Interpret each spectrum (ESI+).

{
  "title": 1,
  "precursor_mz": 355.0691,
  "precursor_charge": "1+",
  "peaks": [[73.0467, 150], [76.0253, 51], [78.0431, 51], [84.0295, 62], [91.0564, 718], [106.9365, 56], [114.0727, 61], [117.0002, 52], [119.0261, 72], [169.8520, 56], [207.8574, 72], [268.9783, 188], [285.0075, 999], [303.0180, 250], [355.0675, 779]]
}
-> Likely siloxane background ion. Retention 0.1 min.

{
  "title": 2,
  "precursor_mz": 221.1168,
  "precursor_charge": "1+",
  "peaks": [[88.8994, 17], [92.9942, 16], [121.0641, 24, "C8H9O+ loss of C5H8O2"], [123.0728, 17], [137.0597, 26, "C8H9O2+ loss of C5H8O"], [161.0604, 25], [161.0954, 32, "C11H13O+ loss of C2H4O2"], [165.0536, 361, "C9H9O3+ loss of C4H8"], [165.0904, 37, "C10H13O2+ loss of C3H4O"], [175.0749, 41, "C11H11O2+ loss of C2H6O"], [175.1115, 51], [179.0687, 25, "C10H11O3+ loss of C3H6"], [179.1055, 284, "C11H15O2+ loss of C2H2O"], [193.0848, 31, "C11H13O3+ loss of C2H4"], [193.1224, 41], [203.0697, 34], [203.1045, 75, "C13H15O2+ loss of H2O"], [221.1154, 999, "C13H17O3+ precursor"]]
}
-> Ion C13H17O3+, likely [M+H]+ of C13H16O3; structure open. Retention 0.3 min.

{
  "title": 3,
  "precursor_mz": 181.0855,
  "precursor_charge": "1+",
  "peaks": [[60.9478, 39], [63.0143, 39], [63.0820, 39], [68.0897, 40], [71.0266, 38], [98.9085, 45], [107.0841, 89, "C8H11+ loss of C2H2O3"], [125.0582, 47, "C7H9O2+ loss of C3H4O"], [135.0430, 65, "C8H7O2+ loss of C2H6O"], [135.0792, 174, "C9H11O+ loss of CH2O2"], [135.1153, 67], [139.0735, 83, "C8H11O2+ loss of C2H2O"], [153.0527, 90, "C8H9O3+ loss of C2H4"], [163.0376, 53], [163.0734, 147, "C10H11O2+ loss of H2O"], [163.1096, 104], [181.0840, 999, "C10H13O3+ precursor"]]
}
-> Ion C10H13O3+, likely [M+H]+ of C10H12O3; structure open. Retention 0.3 min.

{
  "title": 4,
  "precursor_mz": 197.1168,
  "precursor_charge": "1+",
  "peaks": [[56.9343, 48], [72.0181, 39], [103.9271, 52], [107.0843, 46, "C8H11+ loss of C3H6O3"], [109.0642, 70, "C7H9O+ loss of C4H8O2"], [111.0798, 73, "C7H11O+ loss of C4H6O2"], [135.1157, 211, "C10H15+ loss of CH2O3"], [137.0950, 77, "C9H13O+ loss of C2H4O2"], [151.0738, 163, "C9H11O2+ loss of C2H6O"], [155.0693, 92, "C8H11O3+ loss of C3H6"], [161.0948, 53, "C11H13O+ loss of 2 H2O"], [169.1000, 43], [177.1812, 46], [179.1054, 473, "C11H15O2+ loss of H2O"], [197.1159, 999, "C11H17O3+ precursor"]]
}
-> Likely Loliolide, CC1(C)CC(O)CC2(C)OC(=O)C=C12 (C11H16O3, [M+H]+). Likely class: Benzofurans. This scan alone may not settle the call. Retention 0.5 min.
Chance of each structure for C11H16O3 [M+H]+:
  81% Loliolide, CC1(C)CC(O)CC2(C)OC(=O)C=C12
  19% other

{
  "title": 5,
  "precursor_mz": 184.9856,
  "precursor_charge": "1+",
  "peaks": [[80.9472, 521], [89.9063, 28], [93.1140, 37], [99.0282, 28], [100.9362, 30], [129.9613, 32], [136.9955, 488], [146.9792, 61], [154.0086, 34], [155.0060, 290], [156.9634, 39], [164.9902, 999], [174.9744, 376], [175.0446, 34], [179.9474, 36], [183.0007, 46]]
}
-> Likely inorganic or metal-containing ion. This scan alone may not settle the call. Retention 0.6 min.

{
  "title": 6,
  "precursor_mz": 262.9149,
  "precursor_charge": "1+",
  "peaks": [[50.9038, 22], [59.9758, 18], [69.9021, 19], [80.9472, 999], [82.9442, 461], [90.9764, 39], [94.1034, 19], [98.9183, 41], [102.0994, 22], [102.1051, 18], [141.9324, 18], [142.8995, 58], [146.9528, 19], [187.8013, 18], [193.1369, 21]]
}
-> Likely inorganic or metal-containing ion. Retention 0.6 min.

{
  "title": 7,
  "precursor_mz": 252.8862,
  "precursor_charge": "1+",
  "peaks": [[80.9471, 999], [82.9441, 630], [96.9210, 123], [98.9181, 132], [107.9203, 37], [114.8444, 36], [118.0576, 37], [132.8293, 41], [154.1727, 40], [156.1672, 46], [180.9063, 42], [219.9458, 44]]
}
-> Likely inorganic or metal-containing ion. Retention 0.6 min.

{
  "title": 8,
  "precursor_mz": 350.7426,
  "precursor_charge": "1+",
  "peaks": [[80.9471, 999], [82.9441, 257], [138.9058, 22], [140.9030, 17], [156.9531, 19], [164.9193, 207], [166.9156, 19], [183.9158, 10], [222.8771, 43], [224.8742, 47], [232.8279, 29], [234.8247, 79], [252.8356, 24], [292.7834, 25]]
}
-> Likely inorganic or metal-containing ion. Retention 0.6 min.

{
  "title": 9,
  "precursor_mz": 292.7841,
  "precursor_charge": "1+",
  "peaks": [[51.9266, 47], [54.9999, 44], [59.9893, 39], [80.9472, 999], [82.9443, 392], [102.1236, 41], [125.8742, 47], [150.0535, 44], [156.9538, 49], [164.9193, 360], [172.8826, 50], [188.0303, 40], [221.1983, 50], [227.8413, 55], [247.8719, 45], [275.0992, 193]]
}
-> Likely inorganic or metal-containing ion. Retention 0.6 min.

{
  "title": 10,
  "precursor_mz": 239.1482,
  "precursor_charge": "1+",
  "peaks": [[64.0431, 22], [87.0431, 32], [89.0590, 999, "C4H9O2+ loss of C6H14O4"], [107.0691, 55, "C4H11O3+ loss of C6H12O3"], [133.0851, 664, "C6H13O3+ loss of C4H10O3"], [151.0732, 33], [151.0949, 66, "C6H15O4+ loss of C4H8O2"], [151.1112, 35], [165.0902, 31], [175.1101, 34], [177.1102, 62, "C8H17O4+ loss of C2H6O2"], [179.0684, 36], [179.1049, 64], [193.0847, 31], [195.1208, 42, "C8H19O5+ loss of C2H4O"], [216.0432, 32], [221.1156, 75], [239.1449, 198, "C10H23O6+ precursor"]]
}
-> [M+H]+ of C10H22O6; best candidate, uncertain: pentaethylene glycol, OCCOCCOCCOCCOCCO. Likely class: Organooxygen compounds. Retention 0.8 min.
Chance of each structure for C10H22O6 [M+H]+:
  59% pentaethylene glycol, OCCOCCOCCOCCOCCO
  41% other

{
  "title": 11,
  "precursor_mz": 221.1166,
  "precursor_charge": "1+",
  "peaks": [[136.0005, 15], [137.0599, 23], [147.0799, 18, "C10H11O+ loss of C3H6O2"], [161.0593, 17, "C10H9O2+ loss of C3H8O"], [161.0950, 53, "C11H13O+ loss of C2H4O2"], [165.0538, 355, "C9H9O3+ loss of C4H8"], [175.0756, 21], [175.1109, 55, "C12H15O+ loss of CH2O2"], [177.0908, 14], [179.0705, 15], [179.1058, 251, "C11H15O2+ loss of C2H2O"], [193.0855, 22, "C11H13O3+ loss of C2H4"], [193.1211, 41, "C12H17O2+ loss of CO"], [203.0690, 34], [203.1056, 104, "C13H15O2+ loss of H2O"], [203.1427, 17], [216.0022, 16], [221.1153, 999, "C13H17O3+ precursor"]]
}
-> Ion C13H17O3+, likely [M+H]+ of C13H16O3; structure open. Retention 0.8 min.

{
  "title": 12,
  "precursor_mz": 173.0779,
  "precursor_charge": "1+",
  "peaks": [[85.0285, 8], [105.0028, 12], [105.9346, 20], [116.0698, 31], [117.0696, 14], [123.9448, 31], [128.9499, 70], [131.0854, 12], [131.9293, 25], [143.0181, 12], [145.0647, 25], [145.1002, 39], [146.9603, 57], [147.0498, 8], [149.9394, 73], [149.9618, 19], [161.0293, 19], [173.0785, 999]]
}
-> Likely inorganic or metal-containing ion. Retention 0.8 min.

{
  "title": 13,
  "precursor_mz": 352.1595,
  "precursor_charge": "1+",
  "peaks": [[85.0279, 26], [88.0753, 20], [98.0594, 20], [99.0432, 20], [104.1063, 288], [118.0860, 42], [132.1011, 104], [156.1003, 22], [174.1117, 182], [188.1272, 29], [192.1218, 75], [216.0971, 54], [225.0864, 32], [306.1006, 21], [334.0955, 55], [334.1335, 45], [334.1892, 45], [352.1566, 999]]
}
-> Small ions: 174.1117 C8H16NO3+, 156.1003 C8H14NO2+, 132.1011 C6H14NO2+, 104.1063 C5H14NO+, 99.0432 C5H7O2+, 98.0594 C5H8NO+, 88.0753 C4H10NO+, 85.0279 C4H5O2+. Commonly read as 104.1063 (choline), though other structures fit. Tentative formulas, best first: C14H26NO9+ 0.31. Retention 0.9 min.

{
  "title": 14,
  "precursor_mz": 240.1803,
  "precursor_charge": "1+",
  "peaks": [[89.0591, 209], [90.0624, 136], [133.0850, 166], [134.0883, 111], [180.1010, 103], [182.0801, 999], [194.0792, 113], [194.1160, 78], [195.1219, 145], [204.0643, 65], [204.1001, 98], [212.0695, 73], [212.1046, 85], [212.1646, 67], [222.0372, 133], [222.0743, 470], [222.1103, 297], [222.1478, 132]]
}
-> The ion is C10H26NO5+. This scan alone may not settle the call. Retention 0.9 min.

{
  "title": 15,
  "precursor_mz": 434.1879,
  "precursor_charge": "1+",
  "peaks": [[126.0542, 30, "C6H8NO2+"], [148.0595, 40, "C5H10NO4+"], [169.0961, 148, "C8H13N2O2+"], [201.0680, 92], [235.0560, 27], [252.0825, 22], [257.1956, 39, "C12H25N4O2+ loss of C5H7NO2S2"], [266.0978, 34, "C9H20N3O2S2+ loss of C8H12N2O2"], [272.1411, 30, "C12H22N3O2S+ loss of C5H10N2O2S"], [289.1673, 32, "C12H25N4O2S+ loss of C5H7NO2S"], [304.1133, 28, "C12H22N3O2S2+ loss of C5H10N2O2"], [306.1286, 45, "C12H24N3O2S2+ loss of C5H8N2O2"], [323.1549, 160, "C12H27N4O2S2+ loss of C5H5NO2"], [374.1665, 50], [392.1767, 70], [416.1787, 86], [417.1608, 37, "C17H29N4O4S2+ loss of NH3"], [434.1874, 999, "C17H32N5O4S2+ precursor"]]
}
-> Ion C17H32N5O4S2+, likely [M+H]+ of C17H31N5O4S2; structure open. This scan alone may not settle the call. Retention 1.0 min.

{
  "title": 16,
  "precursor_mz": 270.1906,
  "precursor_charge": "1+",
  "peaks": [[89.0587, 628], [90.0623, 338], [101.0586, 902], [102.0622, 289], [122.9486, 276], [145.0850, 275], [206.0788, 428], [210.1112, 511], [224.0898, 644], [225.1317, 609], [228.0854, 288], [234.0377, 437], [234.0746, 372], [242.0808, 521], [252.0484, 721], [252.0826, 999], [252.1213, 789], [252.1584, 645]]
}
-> Losses from the precursor: C2H7N to 225.1317. Retention 1.1 min.

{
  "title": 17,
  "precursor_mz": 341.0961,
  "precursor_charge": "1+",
  "peaks": [[111.0433, 9], [243.1191, 42, "C10H20NaO5+ loss of H3PO4"], [261.1295, 782, "C10H22NaO6+ loss of HPO3"], [295.1281, 12], [305.1124, 11], [323.0853, 331, "C10H21NaO8P+ loss of H2O"], [323.1218, 30], [341.0955, 999, "C10H23NaO9P+ precursor"]]
}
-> Best ion formula, uncertain: C10H23NaO9P+. Retention 1.2 min.
Chance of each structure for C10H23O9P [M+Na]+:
  10% O=P(O)(O)OCCOCCOCCOCCOCCO (in silico)
  90% other

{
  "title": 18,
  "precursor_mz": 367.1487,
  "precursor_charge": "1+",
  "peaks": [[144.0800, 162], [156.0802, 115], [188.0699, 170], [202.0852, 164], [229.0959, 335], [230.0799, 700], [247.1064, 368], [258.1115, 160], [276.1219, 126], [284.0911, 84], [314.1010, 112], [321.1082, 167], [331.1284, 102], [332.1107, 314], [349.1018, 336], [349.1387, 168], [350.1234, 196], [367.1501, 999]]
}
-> Losses from the precursor: H2O + NH3 to 332.1107. Small ions: 144.0800 C10H10N+. Retention 1.2 min.

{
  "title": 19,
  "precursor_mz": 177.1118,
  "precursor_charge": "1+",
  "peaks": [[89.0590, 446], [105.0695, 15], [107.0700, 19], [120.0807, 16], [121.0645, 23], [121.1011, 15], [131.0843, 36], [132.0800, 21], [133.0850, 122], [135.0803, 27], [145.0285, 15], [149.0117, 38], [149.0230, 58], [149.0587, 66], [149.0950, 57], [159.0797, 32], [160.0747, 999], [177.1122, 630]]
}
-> Best ion formula, uncertain: C8H17O4+. Retention 1.5 min.

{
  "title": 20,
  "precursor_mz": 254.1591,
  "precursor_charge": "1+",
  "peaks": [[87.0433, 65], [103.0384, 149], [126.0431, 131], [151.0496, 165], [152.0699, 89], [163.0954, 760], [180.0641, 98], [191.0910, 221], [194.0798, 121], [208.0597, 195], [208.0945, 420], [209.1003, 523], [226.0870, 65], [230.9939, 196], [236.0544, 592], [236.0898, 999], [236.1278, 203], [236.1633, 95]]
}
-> The ion is C10H24NO6+. This scan alone may not settle the call. Retention 1.6 min.

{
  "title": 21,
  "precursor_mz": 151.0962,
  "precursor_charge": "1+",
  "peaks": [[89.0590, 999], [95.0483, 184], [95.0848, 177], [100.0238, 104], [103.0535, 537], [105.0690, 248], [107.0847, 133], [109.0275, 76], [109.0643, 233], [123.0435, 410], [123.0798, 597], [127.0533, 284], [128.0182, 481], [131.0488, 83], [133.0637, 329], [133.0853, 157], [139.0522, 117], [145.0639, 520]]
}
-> Tentatively Triethylene glycol, OCCOCCOCCO or a related isomer (C6H14O4, [M+H]+). Retention 1.6 min.

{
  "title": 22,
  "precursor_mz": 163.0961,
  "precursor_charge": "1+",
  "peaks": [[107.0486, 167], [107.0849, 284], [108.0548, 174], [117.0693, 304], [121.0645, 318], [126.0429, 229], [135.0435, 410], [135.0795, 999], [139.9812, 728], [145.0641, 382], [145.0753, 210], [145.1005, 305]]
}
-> Small ions: 108.0548 C5H6N3+. Retention 1.6 min.

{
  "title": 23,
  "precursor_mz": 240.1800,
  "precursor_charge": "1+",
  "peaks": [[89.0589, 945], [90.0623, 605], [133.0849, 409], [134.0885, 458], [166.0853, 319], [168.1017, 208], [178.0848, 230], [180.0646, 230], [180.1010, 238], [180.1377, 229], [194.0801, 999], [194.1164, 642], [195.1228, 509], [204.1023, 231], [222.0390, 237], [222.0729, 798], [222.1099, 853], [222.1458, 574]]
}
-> The ion is C10H26NO5+. This scan alone may not settle the call. Retention 1.7 min.

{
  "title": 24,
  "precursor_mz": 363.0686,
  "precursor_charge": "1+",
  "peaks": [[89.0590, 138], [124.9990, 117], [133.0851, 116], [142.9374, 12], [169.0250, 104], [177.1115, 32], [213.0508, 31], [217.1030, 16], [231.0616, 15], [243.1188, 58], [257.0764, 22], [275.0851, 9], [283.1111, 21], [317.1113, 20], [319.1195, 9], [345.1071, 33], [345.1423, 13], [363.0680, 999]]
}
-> Losses from the precursor: SO3 to 283.1111. Small ions: 133.0851 C6H13O3+, 89.0590 C4H9O2+. Commonly read as 133.0851 (polyethylene glycol unit), 89.0590 (polyethylene glycol unit), though other structures fit. Retention 1.8 min.

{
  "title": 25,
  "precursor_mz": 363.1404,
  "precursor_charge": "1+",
  "peaks": [[89.0589, 999, "C4H9O2+"], [107.0695, 43, "C4H11O3+"], [124.9988, 860, "C2H6O4P+"], [133.0849, 810, "C6H13O3+"], [169.0248, 778, "C4H10O5P+ loss of C8H18O5"], [177.1109, 202, "C8H17O4+ loss of C4H11O6P"], [187.0356, 59, "C4H12O6P+ loss of C8H16O4"], [213.0508, 173, "C6H14O6P+ loss of C6H14O4"], [217.1028, 32], [231.0615, 109, "C6H16O7P+ loss of C6H12O3"], [257.0765, 143, "C8H18O7P+ loss of C4H10O3"], [275.0861, 60], [301.1002, 40], [317.1102, 47], [319.1122, 57, "C10H24O9P+ loss of C2H4O"], [335.1192, 31], [345.1054, 66], [345.1399, 30]]
}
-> [M+H]+ of C12H27O10P; best candidate, uncertain: hexaethylene glycol monophosphate, O=P(O)(O)OCCOCCOCCOCCOCCOCCO. Likely class: Organic phosphoric acids and derivatives. Retention 1.8 min.
Chance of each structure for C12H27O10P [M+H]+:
  65% hexaethylene glycol monophosphate, O=P(O)(O)OCCOCCOCCOCCOCCOCCO
  11% bis[2-[2-(2-hydroxyethoxy)ethoxy]ethyl] hydrogen phosphate, O=P(O)(OCCOCCOCCO)OCCOCCOCCO
  24% other

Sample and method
Source given for the study: environmental samples
Acquired on: LTQ Orbitrap Elite
This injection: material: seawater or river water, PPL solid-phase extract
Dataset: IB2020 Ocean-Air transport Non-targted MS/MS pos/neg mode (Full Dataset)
